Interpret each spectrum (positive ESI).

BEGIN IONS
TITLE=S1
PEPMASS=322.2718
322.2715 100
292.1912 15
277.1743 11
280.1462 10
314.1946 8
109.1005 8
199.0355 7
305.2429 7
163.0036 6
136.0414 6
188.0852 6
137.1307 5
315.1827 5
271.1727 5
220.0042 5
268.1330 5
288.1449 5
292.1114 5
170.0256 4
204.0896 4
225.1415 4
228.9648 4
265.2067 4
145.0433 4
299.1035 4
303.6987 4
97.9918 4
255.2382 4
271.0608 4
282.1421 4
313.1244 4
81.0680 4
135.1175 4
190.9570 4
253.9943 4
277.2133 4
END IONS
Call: Ion formula probably C18H37NNaO2+. This ion alone may not settle the call. Observed at 515 s.

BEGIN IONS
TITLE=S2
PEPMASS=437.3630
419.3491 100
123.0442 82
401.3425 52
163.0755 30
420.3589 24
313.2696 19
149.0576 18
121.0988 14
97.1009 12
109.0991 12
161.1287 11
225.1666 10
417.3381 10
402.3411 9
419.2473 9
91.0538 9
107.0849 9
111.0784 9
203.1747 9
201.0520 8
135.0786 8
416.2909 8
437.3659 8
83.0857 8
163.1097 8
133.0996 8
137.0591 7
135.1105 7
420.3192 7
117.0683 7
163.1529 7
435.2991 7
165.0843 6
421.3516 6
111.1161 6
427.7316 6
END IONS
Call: Likely formula C27H48O4 ([M+H]+, ion C27H49O4+). A better scan would help confirm this. Observed at 518 s.
Peaks: 83.0857 C6H11+; 91.0538 C7H7+; 97.1009 C7H13+; 107.0849 C8H11+; 111.1161 C8H15+; 117.0683 C9H9+; 123.0442 C7H7O2+; 133.0996 C10H13+; 137.0591 C8H9O2+; 163.0755 C10H11O2+; 419.3491 C27H47O3+; 420.3589 C27H48O3+•

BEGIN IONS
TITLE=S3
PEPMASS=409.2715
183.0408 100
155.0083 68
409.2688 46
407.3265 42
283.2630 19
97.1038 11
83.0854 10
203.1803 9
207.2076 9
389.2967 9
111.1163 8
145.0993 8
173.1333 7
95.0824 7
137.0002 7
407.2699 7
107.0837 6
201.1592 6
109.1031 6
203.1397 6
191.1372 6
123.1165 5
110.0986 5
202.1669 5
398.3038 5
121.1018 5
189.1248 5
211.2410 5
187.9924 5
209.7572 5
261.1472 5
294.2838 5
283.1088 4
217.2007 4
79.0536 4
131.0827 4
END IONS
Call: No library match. Formula: undetermined. By mass alone: 123.1165 C9H15+, 111.1163 C8H15+, 83.0854 C6H11+. Observed at 520 s.

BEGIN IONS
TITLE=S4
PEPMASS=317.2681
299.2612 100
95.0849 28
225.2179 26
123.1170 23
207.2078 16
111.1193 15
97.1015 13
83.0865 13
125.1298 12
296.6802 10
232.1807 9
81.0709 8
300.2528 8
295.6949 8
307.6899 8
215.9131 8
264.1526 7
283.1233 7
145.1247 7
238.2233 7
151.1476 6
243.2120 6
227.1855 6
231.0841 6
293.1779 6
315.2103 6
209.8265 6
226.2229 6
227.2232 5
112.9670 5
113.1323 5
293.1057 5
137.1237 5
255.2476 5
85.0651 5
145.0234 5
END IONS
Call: Likely formula C18H36O4 ([M+H]+, ion C18H37O4+). Observed at 516 s.

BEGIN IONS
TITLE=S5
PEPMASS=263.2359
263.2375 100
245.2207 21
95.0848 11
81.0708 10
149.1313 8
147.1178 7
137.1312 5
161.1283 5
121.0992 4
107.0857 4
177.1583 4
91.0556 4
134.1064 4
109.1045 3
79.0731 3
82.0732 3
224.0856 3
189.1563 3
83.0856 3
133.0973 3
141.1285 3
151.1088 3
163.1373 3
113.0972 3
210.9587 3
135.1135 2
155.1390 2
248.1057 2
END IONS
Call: Ion formula C18H31O+; adduct and structure open. Possibly formed in the source. Observed at 521 s.

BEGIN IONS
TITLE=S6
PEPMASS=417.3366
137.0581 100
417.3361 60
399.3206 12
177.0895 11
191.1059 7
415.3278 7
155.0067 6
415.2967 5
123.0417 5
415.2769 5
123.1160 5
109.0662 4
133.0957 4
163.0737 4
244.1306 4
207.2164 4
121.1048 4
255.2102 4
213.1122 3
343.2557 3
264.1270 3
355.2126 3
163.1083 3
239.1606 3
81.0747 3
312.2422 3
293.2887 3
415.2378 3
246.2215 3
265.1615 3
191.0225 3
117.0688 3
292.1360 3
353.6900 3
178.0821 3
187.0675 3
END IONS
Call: Likely formula C27H44O3 ([M+H]+, ion C27H45O3+). Observed at 515 s.
Peaks: 123.1160 C9H15+; 137.0581 C8H9O2+; 163.0737 C10H11O2+; 177.0895 C11H13O2+; 191.1059 C12H15O2+; 417.3361 C27H45O3+ precursor

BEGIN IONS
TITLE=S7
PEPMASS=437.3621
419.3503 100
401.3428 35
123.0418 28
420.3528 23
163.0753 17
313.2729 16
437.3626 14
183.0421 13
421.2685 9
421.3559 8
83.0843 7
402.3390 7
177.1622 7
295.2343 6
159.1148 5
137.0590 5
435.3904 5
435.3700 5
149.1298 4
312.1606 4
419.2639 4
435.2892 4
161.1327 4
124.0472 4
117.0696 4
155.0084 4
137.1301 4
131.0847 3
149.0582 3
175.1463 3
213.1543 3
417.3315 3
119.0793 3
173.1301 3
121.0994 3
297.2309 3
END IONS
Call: Likely formula C27H48O4 ([M+H]+, ion C27H49O4+). A better scan would help confirm this. Observed at 518 s.
Candidates for C27H48O4 [M+H]+, with the chance of each: CCCCCCCCC(O)C(O)CCCCCCCCCCCc1cc(O)cc(O)c1 (in silico): 7%; CCCCCCCCCCCCCCCCCCCC(O)C(O)c1cc(O)cc(O)c1 (in silico): 3%; none of these: 90%
Peaks: 83.0843 C6H11+; 137.0590 C8H9O2+; 161.1327 C12H17+; 163.0753 C10H11O2+; 177.1622 C13H21+; 313.2729 C19H37O3+; 419.3503 C27H47O3+; 437.3626 C27H49O4+ precursor

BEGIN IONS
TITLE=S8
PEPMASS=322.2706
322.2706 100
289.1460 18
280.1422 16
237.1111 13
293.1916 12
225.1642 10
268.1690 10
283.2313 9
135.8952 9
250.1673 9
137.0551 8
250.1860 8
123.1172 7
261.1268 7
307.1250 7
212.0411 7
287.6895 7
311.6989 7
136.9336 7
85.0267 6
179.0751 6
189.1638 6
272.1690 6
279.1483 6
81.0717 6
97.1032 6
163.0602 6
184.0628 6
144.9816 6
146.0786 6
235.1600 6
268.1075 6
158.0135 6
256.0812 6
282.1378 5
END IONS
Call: Ion formula probably C18H37NNaO2+. This ion alone may not settle the call. Observed at 517 s.

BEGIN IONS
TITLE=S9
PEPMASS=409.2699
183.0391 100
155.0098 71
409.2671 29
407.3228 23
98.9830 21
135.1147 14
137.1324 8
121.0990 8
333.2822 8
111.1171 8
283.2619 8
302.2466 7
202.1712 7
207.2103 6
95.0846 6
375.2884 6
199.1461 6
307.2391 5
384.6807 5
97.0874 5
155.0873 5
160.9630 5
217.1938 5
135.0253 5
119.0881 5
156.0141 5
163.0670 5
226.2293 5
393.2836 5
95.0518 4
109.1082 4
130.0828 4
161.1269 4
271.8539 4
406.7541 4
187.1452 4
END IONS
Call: Ion formula probably C20H42O6P+. Observed at 518 s.

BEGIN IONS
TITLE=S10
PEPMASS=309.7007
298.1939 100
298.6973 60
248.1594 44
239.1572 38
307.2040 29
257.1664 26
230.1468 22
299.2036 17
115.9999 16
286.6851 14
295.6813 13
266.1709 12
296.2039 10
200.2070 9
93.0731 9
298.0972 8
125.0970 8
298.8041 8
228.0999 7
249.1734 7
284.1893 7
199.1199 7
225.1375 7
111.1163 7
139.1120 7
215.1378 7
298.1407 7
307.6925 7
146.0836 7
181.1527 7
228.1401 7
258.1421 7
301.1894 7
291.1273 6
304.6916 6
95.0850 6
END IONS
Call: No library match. Formula: undetermined. By mass alone: 95.0850 C7H11+. Observed at 511 s.

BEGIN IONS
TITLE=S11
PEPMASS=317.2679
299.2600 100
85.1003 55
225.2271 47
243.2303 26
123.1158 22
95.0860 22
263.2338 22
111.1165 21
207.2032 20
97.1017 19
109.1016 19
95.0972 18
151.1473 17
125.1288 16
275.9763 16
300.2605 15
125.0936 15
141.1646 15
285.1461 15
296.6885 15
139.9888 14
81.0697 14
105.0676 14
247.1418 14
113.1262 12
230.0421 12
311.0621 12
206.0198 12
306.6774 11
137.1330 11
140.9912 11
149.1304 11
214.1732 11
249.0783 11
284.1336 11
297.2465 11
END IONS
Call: Ion formula C18H37O4+; adduct and structure open. Observed at 514 s.

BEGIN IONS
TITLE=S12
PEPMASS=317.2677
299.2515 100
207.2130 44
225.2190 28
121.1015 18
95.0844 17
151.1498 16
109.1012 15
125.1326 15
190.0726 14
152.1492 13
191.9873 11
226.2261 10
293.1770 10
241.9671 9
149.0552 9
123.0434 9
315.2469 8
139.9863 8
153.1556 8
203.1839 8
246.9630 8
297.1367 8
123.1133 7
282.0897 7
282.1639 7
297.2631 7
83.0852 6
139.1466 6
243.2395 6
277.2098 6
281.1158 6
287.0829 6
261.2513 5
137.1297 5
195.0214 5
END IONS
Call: Likely formula C18H36O4 ([M+H]+, ion C18H37O4+). Some main peaks are unassigned, so the spectrum may be mixed. Observed at 516 s.

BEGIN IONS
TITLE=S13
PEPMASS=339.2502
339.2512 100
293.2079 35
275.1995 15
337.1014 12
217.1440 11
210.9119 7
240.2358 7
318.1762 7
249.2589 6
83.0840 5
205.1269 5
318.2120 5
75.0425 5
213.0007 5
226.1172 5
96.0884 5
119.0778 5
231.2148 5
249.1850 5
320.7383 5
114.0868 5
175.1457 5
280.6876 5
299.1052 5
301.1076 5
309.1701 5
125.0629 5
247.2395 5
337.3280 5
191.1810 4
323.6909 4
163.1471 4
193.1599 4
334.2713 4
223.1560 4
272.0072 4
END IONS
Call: Ion formula C18H36NaO4+; adduct and structure open. This ion alone may not settle the call. Observed at 516 s.

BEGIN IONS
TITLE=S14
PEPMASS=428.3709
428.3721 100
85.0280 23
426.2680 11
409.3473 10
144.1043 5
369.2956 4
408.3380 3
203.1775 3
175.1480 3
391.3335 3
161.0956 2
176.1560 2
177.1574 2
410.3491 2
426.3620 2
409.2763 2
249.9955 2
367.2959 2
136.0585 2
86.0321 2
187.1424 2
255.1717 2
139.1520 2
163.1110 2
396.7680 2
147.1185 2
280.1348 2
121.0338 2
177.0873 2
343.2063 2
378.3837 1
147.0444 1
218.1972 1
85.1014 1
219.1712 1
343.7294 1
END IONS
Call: Ion formula probably C25H50NO4+. Observed at 517 s.
Peaks: 85.0280 C4H5O2+; 85.1014 C6H13+; 161.0956 C11H13O+; 163.1110 C11H15O+; 175.1480 C13H19+; 203.1775 C15H23+; 369.2956 C22H41O4+; 428.3721 C25H50NO4+ precursor

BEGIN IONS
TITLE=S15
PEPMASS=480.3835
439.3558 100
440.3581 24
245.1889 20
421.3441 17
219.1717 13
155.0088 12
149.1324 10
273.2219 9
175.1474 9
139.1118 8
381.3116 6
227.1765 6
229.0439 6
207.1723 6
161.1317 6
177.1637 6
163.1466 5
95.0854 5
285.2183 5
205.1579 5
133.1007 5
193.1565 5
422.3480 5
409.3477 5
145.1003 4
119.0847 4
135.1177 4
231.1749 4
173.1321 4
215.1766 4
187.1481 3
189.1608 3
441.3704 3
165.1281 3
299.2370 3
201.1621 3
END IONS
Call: Ion formula probably C32H50NO2+. This ion alone may not settle the call. Observed at 512 s.
Peaks: 95.0854 C7H11+; 119.0847 C9H11+; 133.1007 C10H13+; 139.1118 C9H15O+; 145.1003 C11H13+; 149.1324 C11H17+; 161.1317 C12H17+; 163.1466 C12H19+; 173.1321 C13H17+; 175.1474 C13H19+; 177.1637 C13H21+; 193.1565 C13H21O+; 205.1579 C14H21O+; 207.1723 C14H23O+; 231.1749 C16H23O+; 245.1889 C17H25O+; 273.2219 C19H29O+; 285.2183 C20H29O+; 381.3116 C27H41O+; 421.3441 C30H45O+; 439.3558 C30H47O2+

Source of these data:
Sample origin: Mus musculus
MS platform: Bruker impact HD (Q-TOF)
Preparation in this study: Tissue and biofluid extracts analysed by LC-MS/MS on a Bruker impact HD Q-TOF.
Treatment: saline (vehicle control)
Material: feces
Time: embryonic day 17.5
Dataset: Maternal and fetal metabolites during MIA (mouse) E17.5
Keywords: Microbiome, pregnancy, fetomaternal
Accession: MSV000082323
